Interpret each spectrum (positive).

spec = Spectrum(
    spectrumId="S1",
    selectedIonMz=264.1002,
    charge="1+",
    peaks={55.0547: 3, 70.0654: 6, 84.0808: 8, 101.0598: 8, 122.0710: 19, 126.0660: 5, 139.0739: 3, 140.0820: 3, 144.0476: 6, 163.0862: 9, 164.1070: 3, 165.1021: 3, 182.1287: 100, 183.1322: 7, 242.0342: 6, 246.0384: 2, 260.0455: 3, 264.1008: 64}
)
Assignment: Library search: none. No formula scored well. Low-mass fragments fit 126.0660 C5H8N3O+, 122.0710 C6H8N3+, 101.0598 C5H9O2+, 84.0808 C5H10N+, 70.0654 C4H8N+. RT 37 s.

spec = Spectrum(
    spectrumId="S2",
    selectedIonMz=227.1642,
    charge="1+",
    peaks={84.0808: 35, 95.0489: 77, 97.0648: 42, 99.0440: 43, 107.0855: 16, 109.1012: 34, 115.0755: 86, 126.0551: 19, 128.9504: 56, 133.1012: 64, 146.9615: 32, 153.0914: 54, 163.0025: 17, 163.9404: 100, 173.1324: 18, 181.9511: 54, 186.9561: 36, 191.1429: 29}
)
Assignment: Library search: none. No formula scored well. Losses from the precursor: 2 H2O to 191.1429, 3 H2O to 173.1324. Low-mass fragments fit 153.0914 C9H13O2+, 115.0755 C6H11O2+, 109.1012 C8H13+, 107.0855 C8H11+, 99.0440 C5H7O2+, 97.0648 C6H9O+. RT 135 s.

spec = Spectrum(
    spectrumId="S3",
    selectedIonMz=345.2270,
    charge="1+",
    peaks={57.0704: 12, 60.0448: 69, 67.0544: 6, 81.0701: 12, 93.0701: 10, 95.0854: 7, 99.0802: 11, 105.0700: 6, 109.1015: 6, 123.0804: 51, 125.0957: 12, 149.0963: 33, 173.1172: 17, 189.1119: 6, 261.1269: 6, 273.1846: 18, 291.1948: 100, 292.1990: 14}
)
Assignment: [M+H]+ of C18H32O6; a weak lead is delta14-9-PhytoF, CCC(O)C=CC(O)C1CC(O)C(CCCCCCCC(=O)O)O1 or something close to it. (p = 0.50). RT 225 s.
Ranked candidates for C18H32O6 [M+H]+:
  delta14-10-PhytoF, CCC(O)C=CC1OC(C(O)CCCCCCCC(=O)O)CC1O, p=6%
  FA 18:2+4O, CCC(O)C1CC(O)C(C=CC(O)CCCCCCCC(=O)O)O1, p=5%
  delta14-9-PhytoF, CCC(O)C=CC(O)C1CC(O)C(CCCCCCCC(=O)O)O1, p=4%
  other, p=85%
Peaks:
  57.0704 = C4H9+
  67.0544 = C5H7+
  81.0701 = C6H9+
  93.0701 = C7H9+
  95.0854 = C7H11+
  99.0802 = C6H11O+
  105.0700 = C8H9+
  109.1015 = C8H13+
  123.0804 = C8H11O+
  125.0957 = C8H13O+
  149.0963 = C10H13O+ (loss of C8H20O5)
  173.1172 = C9H17O3+ (loss of C9H16O3)
  189.1119 = C9H17O4+ (loss of C9H16O2)
  273.1846 = C18H25O2+ (loss of H8O4)
  291.1948 = C18H27O3+ (loss of 3 H2O)

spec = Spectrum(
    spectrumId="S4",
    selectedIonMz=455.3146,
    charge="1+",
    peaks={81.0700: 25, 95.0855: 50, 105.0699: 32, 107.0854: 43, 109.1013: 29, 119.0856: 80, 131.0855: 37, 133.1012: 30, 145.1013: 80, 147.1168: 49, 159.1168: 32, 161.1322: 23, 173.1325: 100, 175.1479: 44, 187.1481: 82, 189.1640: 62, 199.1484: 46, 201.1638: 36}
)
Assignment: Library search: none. No formula scored well. Low-mass fragments fit 173.1325 C13H17+, 161.1322 C12H17+, 159.1168 C12H15+, 147.1168 C11H15+, 145.1013 C11H13+, 133.1012 C10H13+, 131.0855 C10H11+, 119.0856 C9H11+, 109.1013 C8H13+, 107.0854 C8H11+, 105.0699 C8H9+, 95.0855 C7H11+, 81.0700 C6H9+. RT 214 s.

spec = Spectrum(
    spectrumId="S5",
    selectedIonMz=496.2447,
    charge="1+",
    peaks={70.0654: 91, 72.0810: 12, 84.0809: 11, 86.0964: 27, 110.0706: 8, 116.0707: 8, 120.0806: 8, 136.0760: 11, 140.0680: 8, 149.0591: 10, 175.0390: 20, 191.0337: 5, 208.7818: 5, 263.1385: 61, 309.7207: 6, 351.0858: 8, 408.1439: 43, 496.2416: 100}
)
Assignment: Ion C27H34N3O6+, likely [M+H]+ of C27H33N3O6; structure open. A better scan would help confirm this. (p = 0.87). RT 181 s.
Ranked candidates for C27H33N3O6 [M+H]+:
  COc1ccc2cc1Oc1cc(cc(OC)c1O)C=CC(=O)NCCCCNCCCNC(=O)C=C2, p=6%
  COc1cc2ccc1Oc1cc(cc(OC)c1O)C=CC(=O)NCCCCNCCCNC(=O)C=C2 (in silico), p=4%
  COc1c2ccc(c1OC)Oc1cc(ccc1O)C=CC(=O)NCCCNCCCCNC(=O)C=C2, p=3%
  other, p=87%
Peaks:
  70.0654 = C4H8N+
  72.0810 = C4H10N+
  84.0809 = C5H10N+
  86.0964 = C5H12N+
  110.0706 = C5H8N3+
  116.0707 = C5H10NO2+
  120.0806 = C8H10N+
  136.0760 = C8H10NO+
  149.0591 = C9H9O2+
  175.0390 = C10H7O3+
  191.0337 = C10H7O4+
  263.1385 = C14H19N2O3+
  351.0858 = C20H15O6+ (loss of C7H19N3)
  408.1439 = C23H22NO6+ (loss of C4H12N2)
  496.2416 = C27H34N3O6+ (precursor)

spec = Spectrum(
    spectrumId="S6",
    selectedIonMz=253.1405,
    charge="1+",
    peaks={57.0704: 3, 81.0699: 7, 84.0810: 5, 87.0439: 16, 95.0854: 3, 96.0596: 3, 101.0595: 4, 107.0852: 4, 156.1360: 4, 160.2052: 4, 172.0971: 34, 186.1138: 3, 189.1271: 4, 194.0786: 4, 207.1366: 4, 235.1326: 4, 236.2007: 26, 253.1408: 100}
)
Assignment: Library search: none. No formula scored well. Low-mass fragments fit 101.0595 C5H9O2+, 95.0854 C7H11+, 87.0439 C4H7O2+, 84.0810 C5H10N+, 81.0699 C6H9+, 57.0704 C4H9+. Possible markers: 84.0810 (lysine or pipecolate immonium). RT 226 s.

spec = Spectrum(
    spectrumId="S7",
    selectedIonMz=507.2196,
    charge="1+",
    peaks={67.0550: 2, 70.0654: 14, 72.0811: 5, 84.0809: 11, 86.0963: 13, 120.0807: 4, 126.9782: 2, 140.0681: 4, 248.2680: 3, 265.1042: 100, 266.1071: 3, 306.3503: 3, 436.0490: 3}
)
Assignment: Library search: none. No formula scored well. Low-mass fragments fit 86.0963 C5H12N+, 84.0809 C5H10N+, 70.0654 C4H8N+. RT 165 s.

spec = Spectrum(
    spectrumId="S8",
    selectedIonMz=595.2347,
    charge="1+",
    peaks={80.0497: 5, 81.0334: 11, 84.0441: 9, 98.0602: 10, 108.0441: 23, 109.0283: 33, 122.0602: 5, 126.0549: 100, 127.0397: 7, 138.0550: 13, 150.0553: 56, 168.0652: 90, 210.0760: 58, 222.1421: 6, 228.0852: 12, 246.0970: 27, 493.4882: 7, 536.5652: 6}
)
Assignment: Ion formula probably C24H39N2O15+. (p = 0.63). RT 116 s.
Ranked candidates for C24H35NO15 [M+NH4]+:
  CC(=O)NC1C(O)OC(COC(C)=O)C(OC(C)=O)C1OC1OC(C)C(OC(C)=O)C(OC(C)=O)C1OC(C)=O, p=13%
  CC(=O)NC1C(O)OC(COC2OC(C)C(OC(C)=O)C(OC(C)=O)C2OC(C)=O)C(OC(C)=O)C1OC(C)=O, p=4%
  other, p=83%
Peaks:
  80.0497 = C5H6N+
  81.0334 = C5H5O+
  84.0441 = C4H6NO+
  98.0602 = C5H8NO+
  108.0441 = C6H6NO+
  109.0283 = C6H5O2+
  122.0602 = C7H8NO+
  126.0549 = C6H8NO2+
  127.0397 = C6H7O3+
  138.0550 = C7H8NO2+
  150.0553 = C8H8NO2+
  168.0652 = C8H10NO3+
  210.0760 = C10H12NO4+
  246.0970 = C10H16NO6+

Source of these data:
Organism or sample type: Mus musculus
Mass spectrometer: Q Exactive
Preparation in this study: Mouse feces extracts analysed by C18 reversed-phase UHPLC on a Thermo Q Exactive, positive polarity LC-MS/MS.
Genotype: wild type
Medium: normal chow diet
Material: feces
Study: SEED - Fpr1
MassIVE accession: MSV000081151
